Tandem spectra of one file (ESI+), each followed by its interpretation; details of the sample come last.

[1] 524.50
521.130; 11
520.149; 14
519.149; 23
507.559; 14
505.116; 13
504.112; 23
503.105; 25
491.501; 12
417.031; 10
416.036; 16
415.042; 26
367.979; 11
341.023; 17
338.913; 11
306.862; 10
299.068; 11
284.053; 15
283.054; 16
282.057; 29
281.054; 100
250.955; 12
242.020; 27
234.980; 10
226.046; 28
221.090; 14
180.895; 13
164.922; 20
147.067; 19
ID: Reads as siloxane background ion. This scan alone may not settle the call. Eluted at 2.8 min.

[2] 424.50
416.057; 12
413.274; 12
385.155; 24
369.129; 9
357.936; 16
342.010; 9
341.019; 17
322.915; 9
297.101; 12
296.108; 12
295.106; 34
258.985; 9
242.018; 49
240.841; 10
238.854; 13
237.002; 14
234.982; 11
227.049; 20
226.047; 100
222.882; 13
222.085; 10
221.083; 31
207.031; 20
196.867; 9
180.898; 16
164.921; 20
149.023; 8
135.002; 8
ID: Reads as siloxane background ion. This scan alone may not settle the call. Eluted at 2.9 min.

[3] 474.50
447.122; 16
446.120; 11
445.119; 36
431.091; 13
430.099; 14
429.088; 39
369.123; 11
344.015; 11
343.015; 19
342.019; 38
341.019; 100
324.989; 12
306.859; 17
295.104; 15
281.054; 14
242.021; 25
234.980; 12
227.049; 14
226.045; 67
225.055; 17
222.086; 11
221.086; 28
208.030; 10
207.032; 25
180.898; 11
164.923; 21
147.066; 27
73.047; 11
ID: Reads as siloxane background ion. Eluted at 2.9 min.

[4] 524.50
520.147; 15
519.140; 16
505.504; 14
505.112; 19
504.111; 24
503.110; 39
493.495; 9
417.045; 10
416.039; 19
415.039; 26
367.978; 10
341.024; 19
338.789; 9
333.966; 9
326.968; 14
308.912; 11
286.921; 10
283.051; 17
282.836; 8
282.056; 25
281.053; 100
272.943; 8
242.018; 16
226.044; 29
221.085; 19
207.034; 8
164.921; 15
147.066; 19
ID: Reads as siloxane background ion. This scan alone may not settle the call. Eluted at 2.8 min.

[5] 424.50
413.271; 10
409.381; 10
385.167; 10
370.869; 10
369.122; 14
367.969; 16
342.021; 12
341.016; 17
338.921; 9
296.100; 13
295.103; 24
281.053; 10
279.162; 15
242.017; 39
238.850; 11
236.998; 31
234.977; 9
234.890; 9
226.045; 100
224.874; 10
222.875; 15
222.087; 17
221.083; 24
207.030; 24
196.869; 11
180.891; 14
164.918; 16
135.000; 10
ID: Reads as siloxane background ion. This scan alone may not settle the call. Eluted at 2.8 min.

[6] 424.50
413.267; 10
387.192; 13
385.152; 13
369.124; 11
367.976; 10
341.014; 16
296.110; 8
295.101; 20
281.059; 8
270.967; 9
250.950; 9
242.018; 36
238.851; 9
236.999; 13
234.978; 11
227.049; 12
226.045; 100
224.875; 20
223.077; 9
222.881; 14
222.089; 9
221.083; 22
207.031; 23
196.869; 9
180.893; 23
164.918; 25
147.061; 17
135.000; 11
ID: Reads as siloxane background ion. This scan alone may not settle the call. Eluted at 2.8 min.

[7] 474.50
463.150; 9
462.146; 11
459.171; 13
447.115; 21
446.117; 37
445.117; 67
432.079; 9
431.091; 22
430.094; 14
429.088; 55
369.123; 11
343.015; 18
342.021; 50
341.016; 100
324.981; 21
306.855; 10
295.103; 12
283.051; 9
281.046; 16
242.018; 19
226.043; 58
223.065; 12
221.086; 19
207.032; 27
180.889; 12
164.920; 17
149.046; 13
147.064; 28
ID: Reads as siloxane background ion. This scan alone may not settle the call. Eluted at 2.9 min.

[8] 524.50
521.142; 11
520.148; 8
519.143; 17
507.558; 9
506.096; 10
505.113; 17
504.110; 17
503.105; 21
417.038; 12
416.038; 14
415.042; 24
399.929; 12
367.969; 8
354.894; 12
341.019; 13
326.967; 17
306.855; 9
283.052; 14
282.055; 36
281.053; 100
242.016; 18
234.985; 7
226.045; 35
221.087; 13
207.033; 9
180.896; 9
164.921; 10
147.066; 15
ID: Reads as siloxane background ion. This scan alone may not settle the call. Eluted at 2.9 min.

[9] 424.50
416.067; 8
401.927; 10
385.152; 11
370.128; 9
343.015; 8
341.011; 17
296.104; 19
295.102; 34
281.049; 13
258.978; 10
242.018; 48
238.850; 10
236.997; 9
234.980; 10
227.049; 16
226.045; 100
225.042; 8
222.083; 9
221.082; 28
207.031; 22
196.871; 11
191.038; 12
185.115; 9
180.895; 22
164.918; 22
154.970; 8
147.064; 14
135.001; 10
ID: Reads as siloxane background ion. This scan alone may not settle the call. Eluted at 2.9 min.

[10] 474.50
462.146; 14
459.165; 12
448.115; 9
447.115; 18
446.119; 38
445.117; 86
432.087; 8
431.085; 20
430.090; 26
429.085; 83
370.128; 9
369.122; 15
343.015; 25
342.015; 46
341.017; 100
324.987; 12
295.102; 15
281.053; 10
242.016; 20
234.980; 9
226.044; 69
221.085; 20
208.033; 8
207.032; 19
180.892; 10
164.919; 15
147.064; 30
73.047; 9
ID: Reads as siloxane background ion. This scan alone may not settle the call. Eluted at 2.9 min.

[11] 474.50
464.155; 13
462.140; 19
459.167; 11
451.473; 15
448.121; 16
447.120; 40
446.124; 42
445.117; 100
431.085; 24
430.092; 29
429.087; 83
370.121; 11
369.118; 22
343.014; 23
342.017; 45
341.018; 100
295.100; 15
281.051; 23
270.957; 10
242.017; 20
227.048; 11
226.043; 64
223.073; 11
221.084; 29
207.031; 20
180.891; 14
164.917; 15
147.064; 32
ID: Reads as siloxane background ion. This scan alone may not settle the call. Eluted at 2.8 min.

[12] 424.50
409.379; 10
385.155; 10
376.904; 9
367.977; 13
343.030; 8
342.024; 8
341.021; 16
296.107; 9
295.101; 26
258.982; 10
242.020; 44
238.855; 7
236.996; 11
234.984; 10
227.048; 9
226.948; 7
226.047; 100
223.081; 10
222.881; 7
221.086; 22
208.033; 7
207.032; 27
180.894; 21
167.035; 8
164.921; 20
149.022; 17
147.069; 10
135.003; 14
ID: Reads as siloxane background ion. This scan alone may not settle the call. Eluted at 2.9 min.

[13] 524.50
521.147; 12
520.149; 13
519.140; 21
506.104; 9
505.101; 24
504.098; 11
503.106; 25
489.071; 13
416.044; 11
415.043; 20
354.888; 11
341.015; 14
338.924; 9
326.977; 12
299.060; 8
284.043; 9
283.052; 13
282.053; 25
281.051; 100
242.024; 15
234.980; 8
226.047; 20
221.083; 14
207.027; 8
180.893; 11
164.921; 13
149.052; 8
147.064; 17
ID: Reads as siloxane background ion. This scan alone may not settle the call. Eluted at 2.8 min.

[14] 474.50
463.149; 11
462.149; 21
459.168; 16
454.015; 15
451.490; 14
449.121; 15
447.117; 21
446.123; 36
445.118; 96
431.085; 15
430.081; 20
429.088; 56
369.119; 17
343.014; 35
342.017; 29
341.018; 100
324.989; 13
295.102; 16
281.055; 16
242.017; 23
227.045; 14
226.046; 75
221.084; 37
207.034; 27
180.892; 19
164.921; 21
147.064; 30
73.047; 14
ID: Reads as siloxane background ion. This scan alone may not settle the call. Eluted at 2.9 min.

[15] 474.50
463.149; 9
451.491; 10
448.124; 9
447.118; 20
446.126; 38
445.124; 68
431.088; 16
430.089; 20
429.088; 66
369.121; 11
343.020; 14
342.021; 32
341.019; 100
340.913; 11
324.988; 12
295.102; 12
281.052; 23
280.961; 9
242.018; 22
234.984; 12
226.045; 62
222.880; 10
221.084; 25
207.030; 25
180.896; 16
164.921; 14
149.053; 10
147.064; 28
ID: Reads as siloxane background ion. This scan alone may not settle the call. Eluted at 2.8 min.

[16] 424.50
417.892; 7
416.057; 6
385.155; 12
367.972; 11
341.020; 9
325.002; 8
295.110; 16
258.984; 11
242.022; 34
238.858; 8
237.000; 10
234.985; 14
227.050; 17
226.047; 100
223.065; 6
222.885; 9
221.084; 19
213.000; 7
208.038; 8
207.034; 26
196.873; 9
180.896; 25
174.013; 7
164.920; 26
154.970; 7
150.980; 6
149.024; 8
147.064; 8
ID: Reads as siloxane background ion. This scan alone may not settle the call. Eluted at 2.9 min.

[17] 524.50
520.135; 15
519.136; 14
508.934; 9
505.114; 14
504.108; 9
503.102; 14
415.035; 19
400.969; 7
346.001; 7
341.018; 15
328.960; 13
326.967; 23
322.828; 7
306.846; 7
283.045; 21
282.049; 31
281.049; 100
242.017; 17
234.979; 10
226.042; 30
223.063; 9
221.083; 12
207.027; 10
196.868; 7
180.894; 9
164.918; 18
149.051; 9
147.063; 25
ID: Reads as siloxane background ion. This scan alone may not settle the call. Eluted at 2.9 min.

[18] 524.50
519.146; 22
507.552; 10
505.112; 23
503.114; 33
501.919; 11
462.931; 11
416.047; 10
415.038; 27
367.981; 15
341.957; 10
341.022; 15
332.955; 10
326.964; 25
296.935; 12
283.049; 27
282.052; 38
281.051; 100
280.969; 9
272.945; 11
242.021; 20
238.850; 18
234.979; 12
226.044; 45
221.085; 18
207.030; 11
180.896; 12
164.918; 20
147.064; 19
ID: Reads as siloxane background ion. This scan alone may not settle the call. Eluted at 2.9 min.

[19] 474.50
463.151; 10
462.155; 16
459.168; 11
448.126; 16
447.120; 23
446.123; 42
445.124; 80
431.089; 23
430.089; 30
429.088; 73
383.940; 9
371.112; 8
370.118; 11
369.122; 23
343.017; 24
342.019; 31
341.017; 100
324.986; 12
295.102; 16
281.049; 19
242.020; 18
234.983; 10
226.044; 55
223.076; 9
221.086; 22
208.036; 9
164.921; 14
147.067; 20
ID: Reads as siloxane background ion. This scan alone may not settle the call. Eluted at 2.8 min.

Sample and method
Sample origin: Homo sapiens
Acquired on: TripleTOF 5600+
Material: serum
Clinical group: NASH with hepatocellular carcinoma
Method: SWATH positive mode
Data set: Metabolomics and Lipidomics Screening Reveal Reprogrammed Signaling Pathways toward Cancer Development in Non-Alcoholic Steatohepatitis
Keywords: NASH, HCC, Cancer, Metabolomics
